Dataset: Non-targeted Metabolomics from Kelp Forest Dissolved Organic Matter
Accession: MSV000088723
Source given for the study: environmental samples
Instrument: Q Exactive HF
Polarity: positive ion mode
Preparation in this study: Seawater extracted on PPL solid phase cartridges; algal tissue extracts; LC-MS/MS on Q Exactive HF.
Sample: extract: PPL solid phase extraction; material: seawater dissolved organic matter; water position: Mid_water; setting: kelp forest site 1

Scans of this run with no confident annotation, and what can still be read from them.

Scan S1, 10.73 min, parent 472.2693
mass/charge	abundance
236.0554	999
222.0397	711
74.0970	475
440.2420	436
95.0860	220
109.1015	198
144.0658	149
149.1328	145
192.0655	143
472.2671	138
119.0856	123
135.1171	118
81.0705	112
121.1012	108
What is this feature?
Ion C27H38NO6+, likely [M+H]+ of C27H37NO6; structure open.
Fragment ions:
- 74.0970 = C4H12N+
- 81.0705 = C6H9+
- 95.0860 = C7H11+
- 109.1015 = C8H13+
- 119.0856 = C9H11+
- 121.1012 = C9H13+
- 135.1171 = C10H15+
- 144.0658 = C6H10NO3+
- 149.1328 = C11H17+
- 192.0655 = C10H10NO3+
- 222.0397 = C10H8NO5+
- 236.0554 = C11H10NO5+
- 472.2671 = precursor

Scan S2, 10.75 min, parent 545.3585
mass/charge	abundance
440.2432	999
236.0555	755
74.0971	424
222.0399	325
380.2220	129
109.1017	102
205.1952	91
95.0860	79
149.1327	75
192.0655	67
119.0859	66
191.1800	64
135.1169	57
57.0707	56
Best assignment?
Ranked ion formulas (unconfirmed): C31H49N2O6+ 0.30. By mass alone: 149.1327 C11H17+, 135.1169 C10H15+, 119.0859 C9H11+, 109.1017 C8H13+, 95.0860 C7H11+, 74.0971 C4H12N+.

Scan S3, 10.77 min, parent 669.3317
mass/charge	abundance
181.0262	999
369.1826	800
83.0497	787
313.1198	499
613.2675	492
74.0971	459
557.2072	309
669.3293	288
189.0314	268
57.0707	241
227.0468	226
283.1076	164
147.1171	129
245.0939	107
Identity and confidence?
Ion C34H55O9P2+, likely [M+H]+ of C34H54O9P2; structure open.
Structure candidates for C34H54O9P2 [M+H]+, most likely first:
- COP(=O)(OCC1(CO)COP(=O)(Oc2ccc(C(C)(C)C)cc2C(C)(C)C)OC1)Oc1ccc(C(C)(C)C)cc1C(C)(C)C (in silico): 0.19
- other: 0.81
Fragment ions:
- 57.0707 = C4H9+
- 83.0497 = C5H7O+
- 147.1171 = C11H15+
- 181.0262 = C5H10O5P+
- 189.0314 = C7H10O4P+
- 227.0468 = C10H12O4P+
- 245.0939 = C11H18O4P+
- 313.1198 = C15H22O5P+
- 369.1826 = C19H30O5P+
- 557.2072 = C26H39O9P2+
- 669.3293 = precursor

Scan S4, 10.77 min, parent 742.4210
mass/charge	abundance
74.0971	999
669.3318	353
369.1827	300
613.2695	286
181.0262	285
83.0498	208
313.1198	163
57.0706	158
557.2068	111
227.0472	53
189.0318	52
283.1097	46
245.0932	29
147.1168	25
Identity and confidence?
By mass alone: 83.0498 C5H7O+, 74.0971 C4H12N+.

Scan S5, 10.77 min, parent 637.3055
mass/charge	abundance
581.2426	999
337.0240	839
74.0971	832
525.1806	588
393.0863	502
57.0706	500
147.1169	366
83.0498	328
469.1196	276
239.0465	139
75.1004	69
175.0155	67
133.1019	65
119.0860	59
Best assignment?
Tentatively CC(C)(C)c1ccc(OP2(=O)OCC3(CO2)COP(=O)(Oc2ccc(C(C)(C)C)cc2C(C)(C)C)OC3)c(C(C)(C)C)c1 (C33H50O8P2, [M+H]+).
Structure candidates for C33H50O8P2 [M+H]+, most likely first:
- CC(C)(C)c1ccc(OP2(=O)OCC3(CO2)COP(=O)(Oc2ccc(C(C)(C)C)cc2C(C)(C)C)OC3)c(C(C)(C)C)c1: 0.63
- other: 0.37
Fragment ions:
- 57.0706 = C4H9+
- 83.0498 = C5H7O+
- 119.0860 = C9H11+
- 133.1019 = C10H13+
- 147.1169 = C11H15+
- 175.0155 = C6H8O4P+
- 239.0465 = C11H12O4P+
- 337.0240 = C11H15O8P2+
- 393.0863 = C15H23O8P2+
- 469.1196 = C21H27O8P2+
- 525.1806 = C25H35O8P2+
- 581.2426 = C29H43O8P2+ loss of C4H8

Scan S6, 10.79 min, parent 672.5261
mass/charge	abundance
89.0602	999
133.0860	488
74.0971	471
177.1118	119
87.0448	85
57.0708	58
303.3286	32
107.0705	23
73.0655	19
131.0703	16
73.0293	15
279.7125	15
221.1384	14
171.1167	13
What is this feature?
Best ion formula, uncertain: C34H74NO11+. Likely class: Organooxygen compounds.
Fragment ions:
- 57.0708 = C4H9+
- 87.0448 = C4H7O2+
- 89.0602 = C4H9O2+
- 133.0860 = C6H13O3+
- 177.1118 = C8H17O4+

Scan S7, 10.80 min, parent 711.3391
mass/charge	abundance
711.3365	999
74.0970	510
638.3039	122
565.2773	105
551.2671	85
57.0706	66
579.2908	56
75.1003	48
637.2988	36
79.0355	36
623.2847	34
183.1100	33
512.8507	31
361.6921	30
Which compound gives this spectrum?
By mass alone: 74.0970 C4H12N+.

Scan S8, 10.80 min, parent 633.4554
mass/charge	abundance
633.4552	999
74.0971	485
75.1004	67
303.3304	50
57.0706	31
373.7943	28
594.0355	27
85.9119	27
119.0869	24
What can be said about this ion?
Best ion formula, uncertain: C32H66NaO10+. Another ion of the same compound would help confirm this.

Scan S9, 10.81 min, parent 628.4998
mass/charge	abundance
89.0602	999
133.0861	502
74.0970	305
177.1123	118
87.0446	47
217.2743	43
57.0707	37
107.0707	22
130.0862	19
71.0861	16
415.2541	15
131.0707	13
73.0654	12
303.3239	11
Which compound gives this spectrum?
Best ion formula, uncertain: C32H70NO10+. Likely class: Organooxygen compounds.
Fragment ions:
- 87.0446 = C4H7O2+
- 89.0602 = C4H9O2+
- 133.0861 = C6H13O3+
- 177.1123 = C8H17O4+

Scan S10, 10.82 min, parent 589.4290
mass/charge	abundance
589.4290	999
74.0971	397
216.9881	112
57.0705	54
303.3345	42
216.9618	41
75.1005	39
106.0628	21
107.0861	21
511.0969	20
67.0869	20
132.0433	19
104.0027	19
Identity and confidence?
Best ion formula, uncertain: C30H62NaO9+. Another ion of the same compound would help confirm this.

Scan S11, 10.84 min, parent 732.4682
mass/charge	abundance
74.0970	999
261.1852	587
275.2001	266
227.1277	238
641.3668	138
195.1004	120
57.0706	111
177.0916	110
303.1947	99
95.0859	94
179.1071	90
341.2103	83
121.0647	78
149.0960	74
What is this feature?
Best ion formula, uncertain: C41H66NO10+. This scan alone may not settle the call.
Fragment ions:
- 57.0706 = C4H9+
- 74.0970 = C4H12N+
- 95.0859 = C7H11+
- 121.0647 = C8H9O+
- 149.0960 = C10H13O+
- 177.0916 = C11H13O2+
- 179.1071 = C11H15O2+
- 227.1277 = C12H19O4+
- 261.1852 = C17H25O2+

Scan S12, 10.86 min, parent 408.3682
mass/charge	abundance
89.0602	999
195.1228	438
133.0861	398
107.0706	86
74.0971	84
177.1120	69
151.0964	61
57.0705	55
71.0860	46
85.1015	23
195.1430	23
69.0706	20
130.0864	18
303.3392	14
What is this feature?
[M+NH4]+ of C22H46O5; a weak lead is 2-[2-[2-(2-tetradecoxyethoxy)ethoxy]ethoxy]ethanol, CCCCCCCCCCCCCCOCCOCCOCCOCCO or something close to it.
Structure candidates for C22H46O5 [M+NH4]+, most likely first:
- 2-[2-[2-(2-tetradecoxyethoxy)ethoxy]ethoxy]ethanol, CCCCCCCCCCCCCCOCCOCCOCCOCCO: 0.65
- other: 0.35
Fragment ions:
- 57.0705 = C4H9+
- 71.0860 = C5H11+
- 107.0706 = C4H11O3+
- 151.0964 = C6H15O4+
- 195.1228 = C8H19O5+

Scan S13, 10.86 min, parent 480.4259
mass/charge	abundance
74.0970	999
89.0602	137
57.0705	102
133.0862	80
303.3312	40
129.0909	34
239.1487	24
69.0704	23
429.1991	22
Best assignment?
Best ion formula, uncertain: C26H58NO6+. Likely class: Organooxygen compounds.
Fragment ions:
- 57.0705 = C4H9+

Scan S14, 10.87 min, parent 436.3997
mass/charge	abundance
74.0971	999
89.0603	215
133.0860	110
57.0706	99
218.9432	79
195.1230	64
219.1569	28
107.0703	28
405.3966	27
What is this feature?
Best ion formula, uncertain: C24H54NO5+. Likely class: Organooxygen compounds.
Fragment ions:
- 57.0706 = C4H9+
- 195.1230 = C8H19O5+

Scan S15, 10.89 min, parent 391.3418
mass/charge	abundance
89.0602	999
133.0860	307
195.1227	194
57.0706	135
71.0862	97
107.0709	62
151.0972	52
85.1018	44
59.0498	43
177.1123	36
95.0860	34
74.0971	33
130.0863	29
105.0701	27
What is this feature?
Likely 2-[2-[2-(2-tetradecoxyethoxy)ethoxy]ethoxy]ethanol, CCCCCCCCCCCCCCOCCOCCOCCOCCO or a close isomer (C22H46O5, [M+H]+).
Structure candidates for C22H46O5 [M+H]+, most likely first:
- 2-[2-[2-(2-tetradecoxyethoxy)ethoxy]ethoxy]ethanol, CCCCCCCCCCCCCCOCCOCCOCCOCCO: 0.70
- other: 0.30
Fragment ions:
- 57.0706 = C4H9+
- 59.0498 = C3H7O+
- 71.0862 = C5H11+
- 85.1018 = C6H13+
- 107.0709 = C4H11O3+
- 151.0972 = C6H15O4+
- 195.1227 = C8H19O5+

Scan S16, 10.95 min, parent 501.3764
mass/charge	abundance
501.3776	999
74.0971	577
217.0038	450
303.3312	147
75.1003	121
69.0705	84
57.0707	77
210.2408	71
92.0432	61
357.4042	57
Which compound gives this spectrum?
Composition C26H54NaO7+; not identified further. Another ion of the same compound would help confirm this. Much of the strong signal is not assigned to this ion.

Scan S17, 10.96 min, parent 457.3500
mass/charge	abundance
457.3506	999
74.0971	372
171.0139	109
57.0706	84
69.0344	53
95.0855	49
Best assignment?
Composition C24H50NaO6+; not identified further. Another ion of the same compound would help confirm this.

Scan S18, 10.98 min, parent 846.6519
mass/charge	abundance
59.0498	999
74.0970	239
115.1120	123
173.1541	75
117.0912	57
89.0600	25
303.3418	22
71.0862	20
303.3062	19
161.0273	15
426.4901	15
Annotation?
By mass alone: 173.1541 C10H21O2+, 117.0912 C6H13O2+, 115.1120 C7H15O+, 74.0970 C4H12N+.

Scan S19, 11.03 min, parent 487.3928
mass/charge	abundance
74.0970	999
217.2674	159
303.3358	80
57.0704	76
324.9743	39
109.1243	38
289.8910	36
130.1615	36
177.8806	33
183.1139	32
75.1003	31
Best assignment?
Ranked ion formulas (unconfirmed): C27H55N2O3S+ 0.15. By mass alone: 74.0970 C4H12N+, 57.0704 C4H9+.

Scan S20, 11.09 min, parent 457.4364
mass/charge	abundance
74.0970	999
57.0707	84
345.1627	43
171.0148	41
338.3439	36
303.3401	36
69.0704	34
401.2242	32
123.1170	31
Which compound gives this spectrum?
Ranked ion formulas (unconfirmed): C27H57N2O3+ 0.53. Top candidate: [M+H]+ of C27H56N2O3. Under C27H57N2O3+: fragments: 74.0970 C4H12N+, 57.0707 C4H9+.

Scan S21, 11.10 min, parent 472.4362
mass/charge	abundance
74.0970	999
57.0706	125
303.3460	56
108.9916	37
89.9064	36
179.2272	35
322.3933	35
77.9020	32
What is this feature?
Best ion formula, uncertain: C28H58NO4+.
Fragment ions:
- 57.0706 = C4H9+
- 74.0970 = C4H12N+

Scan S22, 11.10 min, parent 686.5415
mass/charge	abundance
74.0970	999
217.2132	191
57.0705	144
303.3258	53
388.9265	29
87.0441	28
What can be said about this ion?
By mass alone: 74.0970 C4H12N+, 57.0705 C4H9+.

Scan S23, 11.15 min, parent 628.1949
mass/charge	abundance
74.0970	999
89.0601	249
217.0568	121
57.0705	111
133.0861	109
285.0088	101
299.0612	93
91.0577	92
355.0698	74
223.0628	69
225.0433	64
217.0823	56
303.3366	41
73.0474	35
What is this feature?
Reads as siloxane background ion.

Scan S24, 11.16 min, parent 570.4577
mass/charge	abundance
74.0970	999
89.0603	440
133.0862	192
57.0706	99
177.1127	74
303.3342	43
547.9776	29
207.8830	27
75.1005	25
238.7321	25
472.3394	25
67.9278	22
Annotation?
Best ion formula, uncertain: C29H64NO9+.
Fragment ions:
- 57.0706 = C4H9+
- 89.0603 = C4H9O2+
- 133.0862 = C6H13O3+
- 177.1127 = C8H17O4+

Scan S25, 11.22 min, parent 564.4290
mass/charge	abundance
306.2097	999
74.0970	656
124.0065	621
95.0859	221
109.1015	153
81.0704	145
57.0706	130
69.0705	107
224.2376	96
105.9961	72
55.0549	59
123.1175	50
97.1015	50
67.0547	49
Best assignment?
Ranked ion formulas (unconfirmed): C30H62NO6S+ 0.88. Under C30H62NO6S+: assigned ions: 306.2097 C15H32NO3S+, 224.2376 C15H30N+, 123.1175 C9H15+, 109.1015 C8H13+, 97.1015 C7H13+, 95.0859 C7H11+, 81.0704 C6H9+, 69.0705 C5H9+, 67.0547 C5H7+, 57.0706 C4H9+, 55.0549 C4H7+.

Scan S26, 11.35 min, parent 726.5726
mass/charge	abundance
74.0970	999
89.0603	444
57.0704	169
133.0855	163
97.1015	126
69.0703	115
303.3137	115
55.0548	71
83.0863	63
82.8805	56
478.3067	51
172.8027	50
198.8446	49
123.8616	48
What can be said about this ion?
Best ion formula, uncertain: C38H80NO11+. Another ion of the same compound would help confirm this.
Fragment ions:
- 55.0548 = C4H7+
- 57.0704 = C4H9+
- 69.0703 = C5H9+
- 74.0970 = C4H12N+
- 83.0863 = C6H11+
- 97.1015 = C7H13+

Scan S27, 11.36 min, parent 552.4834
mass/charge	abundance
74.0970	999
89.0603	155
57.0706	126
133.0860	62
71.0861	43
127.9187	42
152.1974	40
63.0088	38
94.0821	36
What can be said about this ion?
Composition C30H66NO7+; not identified further. This scan alone may not settle the call.
Fragment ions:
- 57.0706 = C4H9+
- 71.0861 = C5H11+

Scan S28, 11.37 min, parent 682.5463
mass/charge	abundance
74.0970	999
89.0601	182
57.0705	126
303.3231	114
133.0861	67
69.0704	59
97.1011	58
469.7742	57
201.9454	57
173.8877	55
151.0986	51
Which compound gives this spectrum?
Best ion formula, uncertain: C36H76NO10+. Another ion of the same compound would help confirm this.
Fragment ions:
- 57.0705 = C4H9+
- 69.0704 = C5H9+
- 74.0970 = C4H12N+
- 97.1011 = C7H13+

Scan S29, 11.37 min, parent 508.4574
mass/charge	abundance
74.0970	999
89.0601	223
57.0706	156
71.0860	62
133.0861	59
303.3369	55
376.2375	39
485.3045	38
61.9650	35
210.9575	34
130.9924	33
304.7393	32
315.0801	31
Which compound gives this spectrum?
Composition C28H62NO6+; not identified further. Likely class: Organooxygen compounds. This scan alone may not settle the call.
Fragment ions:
- 57.0706 = C4H9+
- 71.0860 = C5H11+
